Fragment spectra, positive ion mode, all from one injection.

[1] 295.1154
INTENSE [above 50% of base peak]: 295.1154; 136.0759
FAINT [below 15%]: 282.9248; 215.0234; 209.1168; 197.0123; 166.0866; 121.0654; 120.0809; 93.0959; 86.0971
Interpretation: Tentative composition C13H20NaO6+. This ion alone may not settle the call. Observed at 110 s.

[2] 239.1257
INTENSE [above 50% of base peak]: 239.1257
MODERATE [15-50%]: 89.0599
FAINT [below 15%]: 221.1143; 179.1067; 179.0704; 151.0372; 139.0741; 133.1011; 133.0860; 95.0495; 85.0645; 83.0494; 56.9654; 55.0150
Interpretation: Likely formula C11H20O4 ([M+Na]+, ion C11H20NaO4+). A better scan would help confirm this. Observed at 112 s.
Assigned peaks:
  55.0150 = CH4NaO+
  83.0494 = C5H7O+
  85.0645 = C5H9O+
  89.0599 = C4H9O2+
  95.0495 = C6H7O+
  133.0860 = C6H13O3+
  133.1011 = C10H13+
  139.0741 = C6H12NaO2+
  151.0372 = C6H8NaO3+ loss of C5H12O
  179.1067 = C11H15O2+ loss of H5NaO2
  221.1143 = C11H18NaO3+ loss of H2O
  239.1257 = C11H20NaO4+ (precursor)

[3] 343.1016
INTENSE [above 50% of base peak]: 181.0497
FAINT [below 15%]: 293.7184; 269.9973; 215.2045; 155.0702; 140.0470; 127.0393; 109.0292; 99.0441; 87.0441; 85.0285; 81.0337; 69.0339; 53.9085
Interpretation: [M+H-H2O]+ of C15H20O10; a weak lead is COc1cc(C(=O)OCC2OC(O)C(O)C(O)C2O)cc(OC)c1O or something close to it. Likely class: Tannins. Observed at 113 s.
Candidates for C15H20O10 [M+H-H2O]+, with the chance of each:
  57% COc1cc(C(=O)OCC2OC(O)C(O)C(O)C2O)cc(OC)c1O
  5% Benzoic acid + 1O, 2MeO, O-Hex, COc1cc(C(=O)OC2OC(CO)C(O)C(O)C2O)cc(OC)c1O
  38% none of these
Assigned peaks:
  69.0339 = C4H5O+
  81.0337 = C5H5O+
  85.0285 = C4H5O2+
  99.0441 = C5H7O2+
  109.0292 = C6H5O2+
  127.0393 = C6H7O3+
  155.0702 = C8H11O3+
  181.0497 = C9H9O4+

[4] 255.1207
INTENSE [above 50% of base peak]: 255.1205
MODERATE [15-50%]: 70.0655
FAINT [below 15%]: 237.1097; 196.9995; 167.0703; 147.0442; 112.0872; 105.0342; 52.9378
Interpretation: Neutral losses: H2O to 237.1097. Fragments with one fitting formula: 112.0872 C5H10N3+, 70.0655 C4H8N+. Often a marker: 70.0655 (proline immonium); isomers are possible. Formula: undetermined. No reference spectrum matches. Observed at 114 s.

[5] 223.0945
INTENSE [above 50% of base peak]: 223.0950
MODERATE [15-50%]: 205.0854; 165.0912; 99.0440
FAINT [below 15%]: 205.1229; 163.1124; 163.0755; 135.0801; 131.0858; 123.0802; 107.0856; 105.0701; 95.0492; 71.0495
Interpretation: Likely formula C10H16O4 ([M+Na]+, ion C10H16NaO4+). Observed at 114 s.
Assigned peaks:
  71.0495 = C4H7O+
  95.0492 = C6H7O+
  99.0440 = C5H7O2+
  105.0701 = C8H9+
  107.0856 = C8H11+
  123.0802 = C8H11O+
  131.0858 = C10H11+ loss of H5NaO4
  135.0801 = C9H11O+ loss of CH5NaO3
  163.0755 = C10H11O2+ loss of H5NaO2
  165.0912 = C10H13O2+ loss of H3NaO2
  223.0950 = C10H16NaO4+ (precursor)

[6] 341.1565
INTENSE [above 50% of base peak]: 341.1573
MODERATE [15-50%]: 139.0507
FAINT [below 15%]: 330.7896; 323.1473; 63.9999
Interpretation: Tentative composition C15H26NaO7+. A better scan would help confirm this. Observed at 116 s.

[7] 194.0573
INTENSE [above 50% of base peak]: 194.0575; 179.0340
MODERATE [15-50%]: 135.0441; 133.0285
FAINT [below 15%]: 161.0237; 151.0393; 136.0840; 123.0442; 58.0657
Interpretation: Probably not a sample metabolite as such: calcium adduct ion, CaC4H14N2O4+. Observed at 118 s.

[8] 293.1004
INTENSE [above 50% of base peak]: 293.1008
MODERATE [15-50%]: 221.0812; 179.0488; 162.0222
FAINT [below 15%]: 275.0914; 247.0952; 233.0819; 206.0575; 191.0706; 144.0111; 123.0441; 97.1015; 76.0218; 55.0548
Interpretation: Neutral losses: CH2O2 to 247.0952. Fragments with one fitting formula: 123.0441 C7H7O2+, 97.1015 C7H13+, 55.0548 C4H7+. Formula: undetermined. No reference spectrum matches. Observed at 119 s.

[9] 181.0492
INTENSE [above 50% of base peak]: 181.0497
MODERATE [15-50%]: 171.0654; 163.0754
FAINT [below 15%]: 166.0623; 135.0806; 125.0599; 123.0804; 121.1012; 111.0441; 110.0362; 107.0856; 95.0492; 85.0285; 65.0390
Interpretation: Composition C9H9O4+; not identified further. Observed at 123 s.

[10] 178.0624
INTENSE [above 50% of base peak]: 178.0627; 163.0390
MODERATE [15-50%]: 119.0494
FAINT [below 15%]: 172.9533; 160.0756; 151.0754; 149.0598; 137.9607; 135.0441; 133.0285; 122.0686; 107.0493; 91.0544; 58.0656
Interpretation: Probably not a sample metabolite as such: calcium adduct ion, CaC4H14N2O3+. Observed at 123 s.

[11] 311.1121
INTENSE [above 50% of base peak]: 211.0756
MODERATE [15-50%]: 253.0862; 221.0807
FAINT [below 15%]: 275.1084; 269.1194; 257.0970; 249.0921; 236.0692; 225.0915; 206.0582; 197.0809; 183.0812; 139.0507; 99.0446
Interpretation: Tentative composition C15H19O7+. Observed at 126 s.
Assigned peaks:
  197.0809 = C10H13O4+
  211.0756 = C14H11O2+
  221.0807 = C12H13O4+ loss of C3H6O3

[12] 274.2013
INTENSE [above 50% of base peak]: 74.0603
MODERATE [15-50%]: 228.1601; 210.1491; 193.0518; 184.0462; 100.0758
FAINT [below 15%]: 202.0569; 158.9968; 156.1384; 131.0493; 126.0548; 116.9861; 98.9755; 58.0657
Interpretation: Neutral losses: C2H6O to 228.1601. Fragments with one fitting formula: 156.1384 C9H18NO+, 100.0758 C5H10NO+, 74.0603 C3H8NO+, 58.0657 C3H8N+. Candidate ion formulas, none certain: C14H28NO4+ 0.37. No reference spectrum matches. Observed at 127 s.

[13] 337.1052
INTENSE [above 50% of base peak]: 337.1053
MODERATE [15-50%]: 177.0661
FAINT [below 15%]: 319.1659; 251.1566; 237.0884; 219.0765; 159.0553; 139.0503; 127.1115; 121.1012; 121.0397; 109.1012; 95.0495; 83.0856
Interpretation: Tentative composition C18H18NaO5+. This ion alone may not settle the call. Observed at 129 s.

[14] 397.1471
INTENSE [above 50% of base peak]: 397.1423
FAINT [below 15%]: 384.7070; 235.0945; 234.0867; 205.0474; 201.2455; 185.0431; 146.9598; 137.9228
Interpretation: Neutral losses: C6H10O5 to 235.0945. Formula: undetermined. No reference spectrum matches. Observed at 129 s.

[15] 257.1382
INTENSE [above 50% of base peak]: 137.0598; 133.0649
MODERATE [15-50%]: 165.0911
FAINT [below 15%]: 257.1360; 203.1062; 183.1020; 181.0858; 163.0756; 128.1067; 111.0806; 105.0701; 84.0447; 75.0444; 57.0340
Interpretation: Tentatively 2-[4-(3-Hydroxypropyl)-2-methoxyphenoxy]-1,3-propanediol, COc1cc(CCCO)ccc1OC(CO)CO (C13H20O5, [M+H]+). Likely class: Phenol ethers. Observed at 130 s.
Candidates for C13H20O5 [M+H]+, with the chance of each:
  64% 2-[4-(3-Hydroxypropyl)-2-methoxyphenoxy]-1,3-propanediol, COc1cc(CCCO)ccc1OC(CO)CO
  36% none of these
Assigned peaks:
  57.0340 = C3H5O+
  75.0444 = C3H7O2+
  105.0701 = C8H9+
  111.0806 = C7H11O+
  133.0649 = C9H9O+
  137.0598 = C8H9O2+
  163.0756 = C10H11O2+ loss of C3H10O3
  165.0911 = C10H13O2+ loss of C3H8O3
  183.1020 = C10H15O3+ loss of C3H6O2
  257.1360 = C13H21O5+ (precursor)

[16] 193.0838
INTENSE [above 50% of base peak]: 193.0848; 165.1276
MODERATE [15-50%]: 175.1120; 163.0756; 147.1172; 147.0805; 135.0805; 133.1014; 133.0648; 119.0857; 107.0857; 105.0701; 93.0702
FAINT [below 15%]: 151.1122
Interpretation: Tentative composition C9H14NaO3+. Observed at 131 s.

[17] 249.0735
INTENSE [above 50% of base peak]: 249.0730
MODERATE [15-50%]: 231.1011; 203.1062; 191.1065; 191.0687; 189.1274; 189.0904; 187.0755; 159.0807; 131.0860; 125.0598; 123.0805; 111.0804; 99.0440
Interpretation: Likely formula C11H14O5 ([M+Na]+, ion C11H14NaO5+). This ion alone may not settle the call. Observed at 132 s.
Assigned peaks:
  99.0440 = C5H7O2+
  111.0804 = C7H11O+
  123.0805 = C8H11O+
  125.0598 = C7H9O2+
  131.0860 = C10H11+
  191.0687 = C9H12NaO3+ loss of C2H2O2
  249.0730 = C11H14NaO5+ (precursor)

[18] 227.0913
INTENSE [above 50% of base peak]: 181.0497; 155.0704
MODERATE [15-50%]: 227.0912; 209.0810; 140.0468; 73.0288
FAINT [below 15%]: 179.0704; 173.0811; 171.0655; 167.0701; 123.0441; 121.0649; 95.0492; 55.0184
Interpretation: [M+H]+ of C11H14O5, probably COc1cc(C(=O)CCO)cc(OC)c1O. Observed at 132 s.
Candidates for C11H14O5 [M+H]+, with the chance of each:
  73% COc1cc(C(=O)CCO)cc(OC)c1O
  27% none of these
Assigned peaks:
  55.0184 = C3H3O+
  73.0288 = C3H5O2+
  123.0441 = C7H7O2+
  140.0468 = C7H8O3+•
  155.0704 = C8H11O3+ (piece *c1cc(OC)c(O)c(OC)c1)
  181.0497 = C9H9O4+ loss of C2H6O
  209.0810 = C11H13O4+ loss of H2O
  227.0912 = C11H15O5+ (precursor)

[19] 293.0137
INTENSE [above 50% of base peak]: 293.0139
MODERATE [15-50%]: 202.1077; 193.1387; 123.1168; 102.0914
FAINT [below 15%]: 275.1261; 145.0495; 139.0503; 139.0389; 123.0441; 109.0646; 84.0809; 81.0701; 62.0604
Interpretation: Composition C9H10N4NaO2S2+; not identified further. This ion alone may not settle the call. Observed at 133 s.

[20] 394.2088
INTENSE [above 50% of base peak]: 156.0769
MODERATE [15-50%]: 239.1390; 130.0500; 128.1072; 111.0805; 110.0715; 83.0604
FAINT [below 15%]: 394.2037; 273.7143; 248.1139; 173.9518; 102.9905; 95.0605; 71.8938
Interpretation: Likely formula C18H27N5O5 ([M+H]+, ion C18H28N5O5+). Likely class: Carboxylic acids and derivatives. Observed at 134 s.
Candidates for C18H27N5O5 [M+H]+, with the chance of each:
  13% CCCCC=CC(=O)NC(CCC(N)=O)C(=O)NC(Cc1cnc[nH]1)C(=O)O (in silico)
  87% none of these
Assigned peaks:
  83.0604 = C4H7N2+
  110.0715 = C5H8N3+
  111.0805 = C7H11O+
  128.1072 = C7H14NO+
  130.0500 = C5H8NO3+
  156.0769 = C6H10N3O2+
  239.1390 = C12H19N2O3+
  248.1139 = C11H14N5O2+

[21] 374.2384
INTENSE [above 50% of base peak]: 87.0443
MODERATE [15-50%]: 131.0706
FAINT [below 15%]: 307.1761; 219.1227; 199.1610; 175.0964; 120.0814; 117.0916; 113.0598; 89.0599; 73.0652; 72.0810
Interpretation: Tentative composition C15H36NO9+. Observed at 134 s.
Candidates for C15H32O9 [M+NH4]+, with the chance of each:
  41% COC(O)COCCOCCOCCOCCOCCOCCO
  59% none of these
Assigned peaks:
  73.0652 = C4H9O+
  87.0443 = C4H7O2+
  89.0599 = C4H9O2+
  113.0598 = C6H9O2+
  131.0706 = C6H11O3+
  175.0964 = C8H15O4+
  307.1761 = C14H27O7+ loss of CH9NO2

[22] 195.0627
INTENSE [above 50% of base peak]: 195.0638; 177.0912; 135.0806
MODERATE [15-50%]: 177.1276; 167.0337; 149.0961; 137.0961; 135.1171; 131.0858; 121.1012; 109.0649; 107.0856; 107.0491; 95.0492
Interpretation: Tentative composition C8H12NaO4+. Observed at 136 s.

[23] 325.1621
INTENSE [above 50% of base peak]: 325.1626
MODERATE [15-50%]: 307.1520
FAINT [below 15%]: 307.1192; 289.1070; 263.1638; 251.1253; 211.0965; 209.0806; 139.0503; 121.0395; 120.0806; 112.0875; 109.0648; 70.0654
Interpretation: Neutral losses: H2O to 307.1520. Candidate ion formulas, none certain: C13H21N6O4+ 0.86. Top candidate: [M+H]+ of C13H20N6O4. Assuming C13H21N6O4+: assigned ions: 307.1520 C13H19N6O3+, 251.1253 C10H15N6O2+, 139.0503 C6H7N2O2+, 121.0395 C6H5N2O+, 120.0806 C8H10N+, 112.0875 C5H10N3+, 109.0648 C7H9O+, 70.0654 C4H8N+. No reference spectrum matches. Observed at 138 s.

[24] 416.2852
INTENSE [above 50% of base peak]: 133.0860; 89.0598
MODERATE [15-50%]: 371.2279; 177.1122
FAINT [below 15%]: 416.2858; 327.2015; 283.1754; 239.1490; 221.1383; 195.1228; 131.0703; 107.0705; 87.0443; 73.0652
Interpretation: Likely formula C18H38O9 ([M+NH4]+, ion C18H42NO9+). Observed at 139 s.
Candidates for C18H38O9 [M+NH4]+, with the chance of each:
  41% 3,6,9,12,15,18,21,24-octaoxahexacosan-1-ol, CCOCCOCCOCCOCCOCCOCCOCCOCCO
  59% none of these
Assigned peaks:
  87.0443 = C4H7O2+
  89.0598 = C4H9O2+
  133.0860 = C6H13O3+
  177.1122 = C8H17O4+
  221.1383 = C10H21O5+
  283.1754 = C12H27O7+
  371.2279 = C16H35O9+ loss of C2H7N
  416.2858 = C18H42NO9+ (precursor)

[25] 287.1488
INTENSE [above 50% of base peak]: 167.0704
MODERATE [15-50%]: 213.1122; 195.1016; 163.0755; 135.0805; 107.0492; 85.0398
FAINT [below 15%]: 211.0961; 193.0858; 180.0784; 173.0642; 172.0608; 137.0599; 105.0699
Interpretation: Tentatively COc1cc(CCCO)cc(OC)c1OC(CO)CO (C14H22O6, [M+H]+). Likely class: Benzene and substituted derivatives. Observed at 139 s.
Candidates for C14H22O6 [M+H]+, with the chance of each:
  67% COc1cc(CCCO)cc(OC)c1OC(CO)CO
  33% none of these
Assigned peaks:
  107.0492 = C7H7O+
  135.0805 = C9H11O+
  167.0704 = C9H11O3+
  193.0858 = C11H13O3+ loss of C3H10O3
  195.1016 = C11H15O3+ loss of C3H8O3
  211.0961 = C11H15O4+ loss of C3H8O2
  213.1122 = C11H17O4+ loss of C3H6O2

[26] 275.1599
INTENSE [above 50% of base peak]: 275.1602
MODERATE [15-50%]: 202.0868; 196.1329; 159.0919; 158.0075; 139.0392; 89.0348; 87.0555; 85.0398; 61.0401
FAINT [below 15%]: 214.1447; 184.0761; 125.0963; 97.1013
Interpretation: Fragments with one fitting formula: 125.0963 C8H13O+, 97.1013 C7H13+, 87.0555 C3H7N2O+, 85.0398 C3H5N2O+. Candidate ion formulas, none certain: C12H23N2O5+ 0.36. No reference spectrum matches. Observed at 139 s.

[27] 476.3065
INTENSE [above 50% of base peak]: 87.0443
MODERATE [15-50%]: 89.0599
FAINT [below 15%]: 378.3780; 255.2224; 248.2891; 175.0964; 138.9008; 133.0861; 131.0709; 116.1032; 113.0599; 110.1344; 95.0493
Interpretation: [M+NH4]+ of C20H42O11, probably decaethylene glycol, OCCOCCOCCOCCOCCOCCOCCOCCOCCOCCO. Likely class: Organooxygen compounds. Observed at 141 s.
Candidates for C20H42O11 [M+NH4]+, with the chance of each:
  71% decaethylene glycol, OCCOCCOCCOCCOCCOCCOCCOCCOCCOCCO
  3% COC(COCCOCCOCCOCCOCCOCCOCCOCCO)OC
  26% none of these
Assigned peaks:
  87.0443 = C4H7O2+
  89.0599 = C4H9O2+ (piece *CCOCCO)
  95.0493 = C6H7O+
  113.0599 = C6H9O2+
  131.0709 = C6H11O3+
  133.0861 = C6H13O3+ (piece *CCOCCOCCO)
  175.0964 = C8H15O4+

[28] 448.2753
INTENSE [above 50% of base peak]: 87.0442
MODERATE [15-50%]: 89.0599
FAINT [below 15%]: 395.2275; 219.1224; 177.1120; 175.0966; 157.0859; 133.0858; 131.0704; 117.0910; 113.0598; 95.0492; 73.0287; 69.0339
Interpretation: Tentative composition C18H42NO11+. Observed at 142 s.
Assigned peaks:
  87.0442 = C4H7O2+
  89.0599 = C4H9O2+
  95.0492 = C6H7O+
  113.0598 = C6H9O2+
  131.0704 = C6H11O3+
  133.0858 = C6H13O3+
  175.0966 = C8H15O4+
  219.1224 = C10H19O5+

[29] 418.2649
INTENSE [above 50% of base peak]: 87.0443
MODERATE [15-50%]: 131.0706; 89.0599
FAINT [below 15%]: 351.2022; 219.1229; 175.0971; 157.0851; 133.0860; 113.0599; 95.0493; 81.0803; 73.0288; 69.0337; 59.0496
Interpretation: [M+NH4]+ of C17H36O10; a weak lead is COC(O)COCCOCCOCCOCCOCCOCCOCCO or something close to it. Observed at 144 s.
Candidates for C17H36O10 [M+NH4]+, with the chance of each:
  17% COC(O)COCCOCCOCCOCCOCCOCCOCCO
  83% none of these
Assigned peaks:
  87.0443 = C4H7O2+
  89.0599 = C4H9O2+
  95.0493 = C6H7O+
  113.0599 = C6H9O2+
  131.0706 = C6H11O3+
  133.0860 = C6H13O3+
  175.0971 = C8H15O4+
  351.2022 = C16H31O8+ loss of CH9NO2

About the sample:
Organism or sample type: Homo sapiens
MS platform: Q Exactive
Preparation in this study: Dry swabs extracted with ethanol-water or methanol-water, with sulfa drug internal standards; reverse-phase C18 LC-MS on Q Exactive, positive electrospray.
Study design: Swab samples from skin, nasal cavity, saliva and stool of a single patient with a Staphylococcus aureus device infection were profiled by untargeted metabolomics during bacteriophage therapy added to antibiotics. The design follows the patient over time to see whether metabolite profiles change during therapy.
This injection: method: C18 reverse phase, positive ESI, Q Exactive; clinical group: Staphylococcus aureus device infection; extract: ethanol-water (1:1); material: skin swab; treatment: bacteriophage therapy with antibiotics; time: day 15
Project: Bacteriophage
